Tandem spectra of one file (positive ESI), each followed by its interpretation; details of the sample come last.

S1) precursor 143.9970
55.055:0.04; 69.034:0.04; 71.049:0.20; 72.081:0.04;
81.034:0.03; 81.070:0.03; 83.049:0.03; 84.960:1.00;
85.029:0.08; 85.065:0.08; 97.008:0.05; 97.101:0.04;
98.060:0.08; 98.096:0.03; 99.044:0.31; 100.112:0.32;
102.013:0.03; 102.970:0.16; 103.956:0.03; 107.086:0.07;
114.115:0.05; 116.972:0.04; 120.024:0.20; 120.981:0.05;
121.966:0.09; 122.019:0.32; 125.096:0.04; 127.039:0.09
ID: Unassigned. Elutes at 1.4 min.

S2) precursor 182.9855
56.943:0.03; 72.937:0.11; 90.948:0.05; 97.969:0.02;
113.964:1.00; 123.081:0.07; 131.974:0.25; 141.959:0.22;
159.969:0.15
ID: Likely inorganic or metal-containing ion. Elutes at 1.5 min.

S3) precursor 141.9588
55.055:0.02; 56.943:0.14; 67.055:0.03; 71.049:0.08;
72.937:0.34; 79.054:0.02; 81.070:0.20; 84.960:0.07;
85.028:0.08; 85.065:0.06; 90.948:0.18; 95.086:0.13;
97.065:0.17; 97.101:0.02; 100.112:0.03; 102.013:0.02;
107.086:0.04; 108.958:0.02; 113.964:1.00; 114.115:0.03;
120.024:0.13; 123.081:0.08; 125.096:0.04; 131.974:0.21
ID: Probably not a sample metabolite as such: iron adduct ion, FeC3H4NO2+. Elutes at 1.5 min.

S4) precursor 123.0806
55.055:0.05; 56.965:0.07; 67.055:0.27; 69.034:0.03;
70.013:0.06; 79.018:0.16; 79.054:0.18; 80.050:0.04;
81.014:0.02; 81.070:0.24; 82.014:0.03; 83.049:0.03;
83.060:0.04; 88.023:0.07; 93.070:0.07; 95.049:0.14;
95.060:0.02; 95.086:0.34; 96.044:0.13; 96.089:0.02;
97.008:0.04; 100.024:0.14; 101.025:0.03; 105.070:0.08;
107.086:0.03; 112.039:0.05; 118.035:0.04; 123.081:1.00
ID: Ion C8H11O+, likely [M+H]+ of C8H10O; structure open. Elutes at 1.5 min.
Annotated peaks: 55.055 C4H7+ loss of C4H4O | 67.055 C5H7+ loss of C3H4O | 69.034 C4H5O+ loss of C4H6 | 79.018 C5H3O+ loss of C3H8 | 79.054 C6H7+ loss of C2H4O | 81.070 C6H9+ loss of C2H2O | 83.049 C5H7O+ loss of C3H4 | 93.070 C7H9+ loss of CH2O | 95.049 C6H7O+ loss of C2H4 | 95.086 C7H11+ loss of CO | 105.070 C8H9+ loss of H2O | 123.081 precursor

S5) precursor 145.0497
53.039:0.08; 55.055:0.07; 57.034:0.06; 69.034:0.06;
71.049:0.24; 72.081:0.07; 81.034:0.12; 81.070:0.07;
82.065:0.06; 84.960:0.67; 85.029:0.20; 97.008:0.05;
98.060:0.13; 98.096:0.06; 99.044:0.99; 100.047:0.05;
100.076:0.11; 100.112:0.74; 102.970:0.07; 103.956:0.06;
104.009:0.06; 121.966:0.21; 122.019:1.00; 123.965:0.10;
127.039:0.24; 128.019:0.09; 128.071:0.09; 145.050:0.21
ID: Ion formula C6H9O4+; adduct and structure open. Much of the strong signal is not assigned to this ion. Elutes at 1.5 min.

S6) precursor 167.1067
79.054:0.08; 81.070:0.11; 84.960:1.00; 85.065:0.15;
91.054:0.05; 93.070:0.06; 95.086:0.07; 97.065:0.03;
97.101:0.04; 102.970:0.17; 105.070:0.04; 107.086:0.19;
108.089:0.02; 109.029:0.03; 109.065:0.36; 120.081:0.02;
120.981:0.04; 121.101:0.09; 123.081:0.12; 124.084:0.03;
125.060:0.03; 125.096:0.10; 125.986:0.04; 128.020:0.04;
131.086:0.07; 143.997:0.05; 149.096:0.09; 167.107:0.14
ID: Ion C10H15O2+, likely [M+H]+ of C10H14O2; structure open. Elutes at 1.5 min.

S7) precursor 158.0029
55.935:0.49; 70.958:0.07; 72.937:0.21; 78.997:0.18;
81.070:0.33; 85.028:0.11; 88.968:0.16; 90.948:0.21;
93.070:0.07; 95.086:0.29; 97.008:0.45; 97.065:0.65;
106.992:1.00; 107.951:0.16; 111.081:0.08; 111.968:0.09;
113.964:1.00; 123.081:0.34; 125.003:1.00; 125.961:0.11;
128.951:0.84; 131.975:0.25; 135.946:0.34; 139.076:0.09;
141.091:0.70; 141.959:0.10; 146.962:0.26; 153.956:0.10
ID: Probably not a sample metabolite as such: iron adduct ion, FeC5H10O2+. Elutes at 1.5 min.

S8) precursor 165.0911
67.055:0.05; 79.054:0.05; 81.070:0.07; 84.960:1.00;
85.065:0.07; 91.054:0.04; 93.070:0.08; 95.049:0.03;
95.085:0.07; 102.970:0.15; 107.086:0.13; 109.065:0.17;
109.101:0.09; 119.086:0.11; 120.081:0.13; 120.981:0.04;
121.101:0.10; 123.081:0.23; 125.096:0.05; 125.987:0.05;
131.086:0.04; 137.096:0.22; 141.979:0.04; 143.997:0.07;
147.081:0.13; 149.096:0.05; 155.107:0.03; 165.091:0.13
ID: Precursor loses H2O to 147.081, CO to 137.096, C2H2O to 123.081, CH2O2 to 119.086. Low-mass fragments fit 137.096 C9H13O+, 123.081 C8H11O+, 121.101 C9H13+, 120.081 C8H10N+, 119.086 C9H11+, 109.101 C8H13+, 109.065 C7H9O+, 107.086 C8H11+, 95.085 C7H11+, 93.070 C7H9+, 85.065 C5H9O+, 81.070 C6H9+, 67.055 C5H7+. Elutes at 1.6 min.

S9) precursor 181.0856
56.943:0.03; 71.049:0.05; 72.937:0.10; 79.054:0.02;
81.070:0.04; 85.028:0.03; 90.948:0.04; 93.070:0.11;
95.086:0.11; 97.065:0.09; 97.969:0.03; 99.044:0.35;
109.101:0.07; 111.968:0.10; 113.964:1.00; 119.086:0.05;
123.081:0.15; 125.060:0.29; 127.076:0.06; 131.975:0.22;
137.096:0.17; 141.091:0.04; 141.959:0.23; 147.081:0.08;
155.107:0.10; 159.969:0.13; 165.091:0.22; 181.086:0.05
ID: Ion formula C10H13O3+; adduct and structure open. Much of the strong signal is not assigned to this ion. Elutes at 1.6 min.

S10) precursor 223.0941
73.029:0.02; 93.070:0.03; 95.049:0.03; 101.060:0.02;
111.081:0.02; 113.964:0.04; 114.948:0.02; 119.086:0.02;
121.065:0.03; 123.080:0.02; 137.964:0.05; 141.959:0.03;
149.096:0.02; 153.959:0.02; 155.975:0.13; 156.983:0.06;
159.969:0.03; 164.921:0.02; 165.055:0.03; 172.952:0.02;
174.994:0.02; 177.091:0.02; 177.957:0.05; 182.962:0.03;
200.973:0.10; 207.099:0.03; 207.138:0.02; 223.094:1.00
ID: Ion formula C10H16NaO4+; adduct and structure open. Another ion of the same compound would help confirm this. Elutes at 1.6 min.

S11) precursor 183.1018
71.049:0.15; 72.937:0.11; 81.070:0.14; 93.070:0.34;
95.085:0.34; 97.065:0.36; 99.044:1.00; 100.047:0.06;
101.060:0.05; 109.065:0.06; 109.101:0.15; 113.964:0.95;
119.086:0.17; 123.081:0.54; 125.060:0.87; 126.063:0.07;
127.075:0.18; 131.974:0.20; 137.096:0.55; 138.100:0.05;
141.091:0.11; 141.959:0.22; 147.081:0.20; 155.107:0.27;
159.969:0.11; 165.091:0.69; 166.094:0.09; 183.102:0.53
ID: Ion C10H15O3+, likely [M+H]+ of C10H14O3; structure open. Elutes at 1.7 min.
Annotated peaks: 71.049 C4H7O+ | 81.070 C6H9+ | 93.070 C7H9+ loss of C3H6O3 | 95.085 C7H11+ loss of C3H4O3 | 97.065 C6H9O+ loss of C4H6O2 | 99.044 C5H7O2+ loss of C5H8O | 101.060 C5H9O2+ loss of C5H6O | 109.065 C7H9O+ loss of C3H6O2 | 109.101 C8H13+ loss of C2H2O3 | 119.086 C9H11+ loss of CH2O2 + H2O | 123.081 C8H11O+ loss of C2H4O2 | 125.060 C7H9O2+ loss of C3H6O | 127.075 C7H11O2+ loss of C3H4O | 137.096 C9H13O+ loss of CH2O2 | 141.091 C8H13O2+ loss of C2H2O | 147.081 C10H11O+ loss of 2 H2O | 155.107 C9H15O2+ loss of CO | 165.091 C10H13O2+ loss of H2O | 183.102 precursor

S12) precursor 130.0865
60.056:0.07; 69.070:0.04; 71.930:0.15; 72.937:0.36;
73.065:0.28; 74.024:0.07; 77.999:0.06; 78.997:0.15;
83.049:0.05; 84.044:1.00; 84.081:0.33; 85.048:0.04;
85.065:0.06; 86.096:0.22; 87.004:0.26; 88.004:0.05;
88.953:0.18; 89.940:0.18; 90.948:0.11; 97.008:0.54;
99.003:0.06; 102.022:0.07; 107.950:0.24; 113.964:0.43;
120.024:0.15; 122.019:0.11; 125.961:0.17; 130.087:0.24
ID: Ion C6H12NO2+, likely [M+H]+ of C6H11NO2; structure open. Much of the strong signal is not assigned to this ion. Elutes at 1.7 min.

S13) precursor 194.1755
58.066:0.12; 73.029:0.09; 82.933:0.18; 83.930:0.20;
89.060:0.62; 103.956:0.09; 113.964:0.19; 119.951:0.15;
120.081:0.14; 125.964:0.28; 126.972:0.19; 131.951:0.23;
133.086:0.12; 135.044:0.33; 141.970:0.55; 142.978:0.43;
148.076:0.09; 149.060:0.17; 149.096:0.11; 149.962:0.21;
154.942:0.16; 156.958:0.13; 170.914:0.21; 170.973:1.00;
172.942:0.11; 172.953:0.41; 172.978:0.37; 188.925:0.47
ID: Unassigned. Elutes at 1.7 min.

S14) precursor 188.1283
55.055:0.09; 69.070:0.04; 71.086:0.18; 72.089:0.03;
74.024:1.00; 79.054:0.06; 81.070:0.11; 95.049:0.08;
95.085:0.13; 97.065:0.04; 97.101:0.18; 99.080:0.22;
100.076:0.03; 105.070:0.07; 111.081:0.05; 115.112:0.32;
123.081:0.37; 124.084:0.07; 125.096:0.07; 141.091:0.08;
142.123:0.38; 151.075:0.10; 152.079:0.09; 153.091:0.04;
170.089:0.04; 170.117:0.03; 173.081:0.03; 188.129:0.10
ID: Tentatively 2-amino-4-oxononanoic acid, CCCCCC(=O)CC(N)C(=O)O (C9H17NO3, [M+H]+). Likely class: Carboxylic acids and derivatives. Elutes at 1.8 min.
Annotated peaks: 55.055 C4H7+ | 69.070 C5H9+ | 71.086 C5H11+ | 74.024 C2H4NO2+ | 79.054 C6H7+ | 81.070 C6H9+ | 95.049 C6H7O+ loss of C3H11NO2 | 95.085 C7H11+ loss of C2H7NO3 | 97.101 C7H13+ loss of C2H5NO3 | 99.080 C6H11O+ loss of C3H7NO2 | 105.070 C8H9+ loss of CH9NO3 | 111.081 C7H11O+ loss of C2H7NO2 | 115.112 C7H15O+ loss of C2H3NO2 | 123.081 C8H11O+ loss of CH7NO2 | 125.096 C8H13O+ loss of CH5NO2 | 141.091 C8H13O2+ loss of CH5NO | 142.123 C8H16NO+ loss of CH2O2 | 153.091 C9H13O2+ loss of H2O + NH3 | 188.129 precursor
Structure candidates for C9H17NO3 [M+H]+, most likely first: 69% 2-amino-4-oxononanoic acid, CCCCCC(=O)CC(N)C(=O)O | 31% not listed

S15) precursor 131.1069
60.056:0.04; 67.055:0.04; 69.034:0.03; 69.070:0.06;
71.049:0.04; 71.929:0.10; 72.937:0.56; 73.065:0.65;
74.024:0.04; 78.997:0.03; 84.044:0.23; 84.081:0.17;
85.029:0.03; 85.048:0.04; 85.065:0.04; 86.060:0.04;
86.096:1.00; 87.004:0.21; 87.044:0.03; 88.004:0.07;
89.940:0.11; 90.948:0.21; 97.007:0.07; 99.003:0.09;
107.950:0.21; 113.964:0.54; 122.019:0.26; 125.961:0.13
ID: Low-mass fragments fit 86.096 C5H12N+, 84.081 C5H10N+, 73.065 C4H9O+, 69.070 C5H9+. Often a marker: 86.096 (leucine or isoleucine immonium), 84.081 (lysine or pipecolate immonium); isomers are possible. Elutes at 1.8 min.

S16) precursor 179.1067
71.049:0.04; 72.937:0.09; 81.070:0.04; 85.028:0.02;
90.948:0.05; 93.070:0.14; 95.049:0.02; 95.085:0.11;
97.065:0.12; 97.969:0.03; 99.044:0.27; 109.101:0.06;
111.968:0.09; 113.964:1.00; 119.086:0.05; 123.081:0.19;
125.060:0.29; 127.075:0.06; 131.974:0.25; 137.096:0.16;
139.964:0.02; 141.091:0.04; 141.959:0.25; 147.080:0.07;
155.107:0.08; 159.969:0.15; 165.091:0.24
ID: Tentative composition C11H15O2+. Much of the strong signal is not assigned to this ion. Elutes at 1.8 min.

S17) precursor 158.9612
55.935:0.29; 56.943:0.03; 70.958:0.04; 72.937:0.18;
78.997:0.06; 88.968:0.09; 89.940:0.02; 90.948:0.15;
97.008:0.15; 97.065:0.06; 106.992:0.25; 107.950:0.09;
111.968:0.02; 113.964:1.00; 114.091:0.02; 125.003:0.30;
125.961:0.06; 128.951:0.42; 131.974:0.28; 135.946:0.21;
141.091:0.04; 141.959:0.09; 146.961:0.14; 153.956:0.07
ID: Likely inorganic or metal-containing ion. Elutes at 1.8 min.

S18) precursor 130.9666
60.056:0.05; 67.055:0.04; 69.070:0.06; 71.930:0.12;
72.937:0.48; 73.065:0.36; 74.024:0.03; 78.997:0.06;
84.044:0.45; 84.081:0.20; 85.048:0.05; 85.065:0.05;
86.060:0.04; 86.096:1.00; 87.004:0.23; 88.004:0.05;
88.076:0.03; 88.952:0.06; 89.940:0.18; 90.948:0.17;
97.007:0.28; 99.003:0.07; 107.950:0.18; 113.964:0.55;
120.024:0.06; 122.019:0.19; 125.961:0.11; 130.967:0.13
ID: Probably not a sample metabolite as such: iron adduct ion, FeC2H5NO2+. Elutes at 1.8 min.

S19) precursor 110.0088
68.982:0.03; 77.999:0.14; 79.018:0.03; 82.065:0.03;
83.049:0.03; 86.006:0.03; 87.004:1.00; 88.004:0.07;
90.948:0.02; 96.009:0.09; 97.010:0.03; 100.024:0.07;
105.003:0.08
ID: Probably not a sample metabolite as such: magnesium adduct ion, MgC3H4NO2+. Elutes at 1.9 min.

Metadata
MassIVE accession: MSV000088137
